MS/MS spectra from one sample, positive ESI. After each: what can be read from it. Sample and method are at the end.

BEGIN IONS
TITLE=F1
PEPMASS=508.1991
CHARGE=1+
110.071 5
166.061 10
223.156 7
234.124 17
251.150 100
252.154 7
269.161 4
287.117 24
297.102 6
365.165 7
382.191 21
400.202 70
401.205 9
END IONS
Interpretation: Small ions: 110.071 C5H8N3+. Candidate ion formulas, none certain: C24H31N5NaO4S+ (100% of fragment height). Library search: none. It comes off at 2.5 min.

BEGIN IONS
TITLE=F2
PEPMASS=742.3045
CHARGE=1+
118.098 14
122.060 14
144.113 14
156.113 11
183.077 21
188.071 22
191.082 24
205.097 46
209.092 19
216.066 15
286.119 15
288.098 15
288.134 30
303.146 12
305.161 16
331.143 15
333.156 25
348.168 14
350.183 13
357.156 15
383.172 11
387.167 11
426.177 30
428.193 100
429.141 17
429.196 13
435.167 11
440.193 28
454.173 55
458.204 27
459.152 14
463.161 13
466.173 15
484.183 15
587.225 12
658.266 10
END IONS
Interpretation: Small ions: 156.113 C7H14N3O+, 144.113 C6H14N3O+, 122.060 C7H8NO+, 118.098 C4H12N3O+. Candidate ion formulas, none certain: C34H44N7O12+ (100% of fragment height). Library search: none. It comes off at 2.5 min.

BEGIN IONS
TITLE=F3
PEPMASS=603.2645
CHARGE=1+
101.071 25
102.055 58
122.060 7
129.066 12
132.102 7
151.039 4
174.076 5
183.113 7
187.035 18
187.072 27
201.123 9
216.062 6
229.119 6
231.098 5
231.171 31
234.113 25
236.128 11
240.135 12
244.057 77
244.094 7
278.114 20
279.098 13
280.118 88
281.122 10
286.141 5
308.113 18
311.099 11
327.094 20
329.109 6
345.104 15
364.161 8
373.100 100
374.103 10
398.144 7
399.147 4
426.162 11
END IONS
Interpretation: Small ions: 132.102 C6H14NO2+, 129.066 C5H9N2O2+, 122.060 C7H8NO+, 102.055 C4H8NO2+, 101.071 C4H9N2O+. No confident formula. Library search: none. It comes off at 2.5 min.

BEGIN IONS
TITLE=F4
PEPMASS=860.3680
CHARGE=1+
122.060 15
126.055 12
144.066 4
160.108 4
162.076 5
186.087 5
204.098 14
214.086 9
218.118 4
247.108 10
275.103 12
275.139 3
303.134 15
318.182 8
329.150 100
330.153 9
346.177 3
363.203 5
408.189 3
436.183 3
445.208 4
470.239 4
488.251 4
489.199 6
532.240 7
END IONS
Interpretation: Small ions: 126.055 C6H8NO2+, 122.060 C7H8NO+. No confident formula. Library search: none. It comes off at 2.6 min.

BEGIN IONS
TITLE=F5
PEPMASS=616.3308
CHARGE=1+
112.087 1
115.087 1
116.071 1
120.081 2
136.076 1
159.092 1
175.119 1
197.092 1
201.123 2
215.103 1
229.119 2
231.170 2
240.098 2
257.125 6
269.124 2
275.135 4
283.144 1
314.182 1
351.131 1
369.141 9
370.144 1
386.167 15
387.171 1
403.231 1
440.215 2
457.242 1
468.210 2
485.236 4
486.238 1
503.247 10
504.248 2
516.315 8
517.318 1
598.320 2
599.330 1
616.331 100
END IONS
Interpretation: Tentative composition C26H46N7O10+. (p = 0.53). It comes off at 2.6 min.
Annotated peaks: 616.331 C26H46N7O10+ precursor; 598.320 C26H44N7O9+; 516.315 C22H42N7O7+; 503.247 C20H35N6O9+; 485.236 C20H33N6O8+; 468.210 C20H30N5O8+; 440.215 C19H30N5O7+; 403.231 C16H31N6O6+; 386.167 C15H24N5O7+; 369.141 C15H21N4O7+; 351.131 C15H19N4O6+; 283.144 C17H19N2O2+; 275.135 C10H19N4O5+; 257.125 C10H17N4O4+; 240.098 C10H14N3O4+; 231.170 C11H23N2O3+; 215.103 C9H15N2O4+; 201.123 C9H17N2O3+; 197.092 C9H13N2O3+; 175.119 C6H15N4O2+; 159.092 C10H11N2+; 136.076 C8H10NO+; 120.081 C8H10N+; 116.071 C5H10NO2+; 115.087 C5H11N2O+; 112.087 C5H10N3+

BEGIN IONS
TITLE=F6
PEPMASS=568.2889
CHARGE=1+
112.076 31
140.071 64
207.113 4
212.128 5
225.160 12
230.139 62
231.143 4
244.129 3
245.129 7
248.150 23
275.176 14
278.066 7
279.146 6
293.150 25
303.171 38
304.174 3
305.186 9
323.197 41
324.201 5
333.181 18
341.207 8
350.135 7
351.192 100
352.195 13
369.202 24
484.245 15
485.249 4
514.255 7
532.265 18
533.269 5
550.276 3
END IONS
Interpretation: Small ions: 140.071 C7H10NO2+, 112.076 C6H10NO+. No confident formula. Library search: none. It comes off at 2.6 min.

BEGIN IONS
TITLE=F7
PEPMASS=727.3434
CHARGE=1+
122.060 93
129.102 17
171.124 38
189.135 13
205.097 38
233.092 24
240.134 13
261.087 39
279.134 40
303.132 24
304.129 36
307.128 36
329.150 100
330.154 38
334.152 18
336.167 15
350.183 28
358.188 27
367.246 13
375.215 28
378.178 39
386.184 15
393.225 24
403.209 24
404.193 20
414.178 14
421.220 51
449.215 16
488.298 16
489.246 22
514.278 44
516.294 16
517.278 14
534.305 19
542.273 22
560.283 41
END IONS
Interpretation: Small ions: 171.124 C7H15N4O+, 129.102 C6H13N2O+, 122.060 C7H8NO+. No confident formula. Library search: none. It comes off at 2.6 min.

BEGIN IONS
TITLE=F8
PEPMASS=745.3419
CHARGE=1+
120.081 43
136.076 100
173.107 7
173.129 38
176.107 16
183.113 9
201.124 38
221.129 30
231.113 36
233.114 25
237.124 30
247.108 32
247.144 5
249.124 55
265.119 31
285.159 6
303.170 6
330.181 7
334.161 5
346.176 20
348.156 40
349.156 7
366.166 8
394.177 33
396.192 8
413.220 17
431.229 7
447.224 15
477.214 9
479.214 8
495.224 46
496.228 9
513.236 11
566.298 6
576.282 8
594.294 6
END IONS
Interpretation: Small ions: 173.129 C8H17N2O2+, 173.107 C11H13N2+, 136.076 C8H10NO+, 120.081 C8H10N+. No confident formula. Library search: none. It comes off at 2.6 min.

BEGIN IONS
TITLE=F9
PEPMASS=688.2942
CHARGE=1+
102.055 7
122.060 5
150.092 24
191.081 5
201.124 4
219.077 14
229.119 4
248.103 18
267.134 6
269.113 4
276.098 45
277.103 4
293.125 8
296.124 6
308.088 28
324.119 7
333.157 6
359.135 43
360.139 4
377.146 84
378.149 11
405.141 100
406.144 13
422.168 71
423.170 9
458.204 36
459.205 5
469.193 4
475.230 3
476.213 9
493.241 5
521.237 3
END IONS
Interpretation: Small ions: 150.092 C9H12NO+, 122.060 C7H8NO+, 102.055 C4H8NO2+. No confident formula. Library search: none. It comes off at 2.7 min.

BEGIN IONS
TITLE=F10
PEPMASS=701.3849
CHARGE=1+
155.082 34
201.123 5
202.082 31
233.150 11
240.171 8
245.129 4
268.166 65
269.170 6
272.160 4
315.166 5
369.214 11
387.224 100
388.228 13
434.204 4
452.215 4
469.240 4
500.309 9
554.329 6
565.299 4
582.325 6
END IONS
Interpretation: Small ions: 155.082 C7H11N2O2+. Candidate ion formulas, none certain: C41H51F2N4O4+ (100% of fragment height). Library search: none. It comes off at 2.7 min.

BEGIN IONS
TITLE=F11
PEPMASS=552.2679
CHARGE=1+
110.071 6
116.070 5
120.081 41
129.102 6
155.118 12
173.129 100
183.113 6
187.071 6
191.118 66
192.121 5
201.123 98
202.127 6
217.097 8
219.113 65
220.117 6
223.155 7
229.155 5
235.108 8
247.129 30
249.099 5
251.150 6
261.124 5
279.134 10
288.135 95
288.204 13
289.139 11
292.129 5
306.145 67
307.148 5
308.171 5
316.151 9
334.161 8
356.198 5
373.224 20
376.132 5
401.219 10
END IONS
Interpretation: Tentative composition C25H38N5O9+. (p = 0.66). It comes off at 2.8 min.
Annotated peaks: 356.198 C20H26N3O3+; 334.161 C13H24N3O7+; 316.151 C13H22N3O6+; 306.145 C15H20N3O4+; 292.129 C14H18N3O4+; 288.204 C12H26N5O3+; 288.135 C15H18N3O3+; 279.134 C14H19N2O4+; 261.124 C14H17N2O3+; 251.150 C12H19N4O2+; 249.099 C11H13N4O3+; 247.129 C10H19N2O5+; 235.108 C12H15N2O3+; 229.155 C11H21N2O3+; 223.155 C11H19N4O+; 219.113 C12H15N2O2+; 217.097 C12H13N2O2+; 201.123 C9H17N2O3+; 191.118 C11H15N2O+; 187.071 C7H11N2O4+; 183.113 C9H15N2O2+; 173.129 C8H17N2O2+; 155.118 C8H15N2O+; 129.102 C6H13N2O+; 120.081 C8H10N+; 116.070 C5H10NO2+; 110.071 C5H8N3+

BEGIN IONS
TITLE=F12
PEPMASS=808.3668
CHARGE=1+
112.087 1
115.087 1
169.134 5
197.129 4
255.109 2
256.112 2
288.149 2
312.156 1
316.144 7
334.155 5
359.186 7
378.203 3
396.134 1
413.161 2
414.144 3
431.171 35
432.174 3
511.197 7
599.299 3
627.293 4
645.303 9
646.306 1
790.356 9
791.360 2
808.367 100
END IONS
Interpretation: Ion C35H54N9O11S+, likely [M+H]+ of C35H53N9O11S; structure open. (p = 0.78). It comes off at 2.8 min.
Annotated peaks: 808.367 C35H54N9O11S+ precursor; 790.356 C35H52N9O10S+; 255.109 C10H15N4O4+; 169.134 C9H17N2O+

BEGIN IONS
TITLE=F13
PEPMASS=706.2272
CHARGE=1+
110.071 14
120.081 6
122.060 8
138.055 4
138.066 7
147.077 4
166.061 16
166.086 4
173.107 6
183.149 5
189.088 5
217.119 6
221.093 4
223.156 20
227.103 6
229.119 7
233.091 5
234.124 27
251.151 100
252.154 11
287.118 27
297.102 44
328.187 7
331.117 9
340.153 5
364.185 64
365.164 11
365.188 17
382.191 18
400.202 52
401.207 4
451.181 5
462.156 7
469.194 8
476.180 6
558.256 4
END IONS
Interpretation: Small ions: 173.107 C11H13N2+, 138.066 C6H8N3O+, 122.060 C7H8NO+, 120.081 C8H10N+, 110.071 C5H8N3+. No confident formula. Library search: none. It comes off at 2.8 min.

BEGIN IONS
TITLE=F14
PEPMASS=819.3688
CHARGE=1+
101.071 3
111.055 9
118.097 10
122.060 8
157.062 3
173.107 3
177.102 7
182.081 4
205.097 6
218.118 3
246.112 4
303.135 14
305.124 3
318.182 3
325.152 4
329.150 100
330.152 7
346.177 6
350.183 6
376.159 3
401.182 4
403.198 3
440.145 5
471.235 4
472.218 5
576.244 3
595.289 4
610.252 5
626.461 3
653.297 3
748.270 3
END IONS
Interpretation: Small ions: 122.060 C7H8NO+, 118.097 C4H12N3O+, 111.055 C5H7N2O+. No confident formula. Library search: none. It comes off at 2.8 min.

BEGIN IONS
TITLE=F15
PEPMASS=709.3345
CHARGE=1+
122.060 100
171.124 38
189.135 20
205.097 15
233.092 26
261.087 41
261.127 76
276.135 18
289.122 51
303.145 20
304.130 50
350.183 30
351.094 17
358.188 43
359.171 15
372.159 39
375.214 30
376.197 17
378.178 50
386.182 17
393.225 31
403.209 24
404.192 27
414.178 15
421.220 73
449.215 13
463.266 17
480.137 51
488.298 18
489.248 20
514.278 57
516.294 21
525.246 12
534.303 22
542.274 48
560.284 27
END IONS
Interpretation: Small ions: 171.124 C7H15N4O+, 122.060 C7H8NO+. Candidate ion formulas, none certain: C38H49N2O11+ (95% of fragment height). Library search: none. It comes off at 2.8 min.

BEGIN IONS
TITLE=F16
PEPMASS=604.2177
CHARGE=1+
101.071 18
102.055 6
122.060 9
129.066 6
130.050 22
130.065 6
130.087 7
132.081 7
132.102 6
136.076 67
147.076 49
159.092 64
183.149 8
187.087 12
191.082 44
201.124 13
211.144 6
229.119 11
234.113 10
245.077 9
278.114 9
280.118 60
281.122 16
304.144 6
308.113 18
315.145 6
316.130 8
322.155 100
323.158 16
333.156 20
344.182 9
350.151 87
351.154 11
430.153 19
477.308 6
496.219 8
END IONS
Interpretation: Small ions: 159.092 C10H11N2+, 147.076 C5H11N2O3+, 136.076 C8H10NO+, 132.102 C6H14NO2+, 132.081 C9H10N+, 130.087 C6H12NO2+, 130.065 C9H8N+, 130.050 C5H8NO3+, 129.066 C5H9N2O2+, 122.060 C7H8NO+, 102.055 C4H8NO2+, 101.071 C4H9N2O+. No confident formula. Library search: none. It comes off at 2.8 min.

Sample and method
Organism: Tumebacillus sp. BK434
MS platform: Q Exactive
Study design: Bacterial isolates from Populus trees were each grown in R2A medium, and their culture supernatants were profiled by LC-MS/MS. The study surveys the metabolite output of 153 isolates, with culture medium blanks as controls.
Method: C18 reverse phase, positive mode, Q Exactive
Strain: Tumebacillus sp. BK434
Extract: methanol-water (1:1)
Material: culture supernatant
Medium: R2A
Study: Populus trees 153 microbial isolates
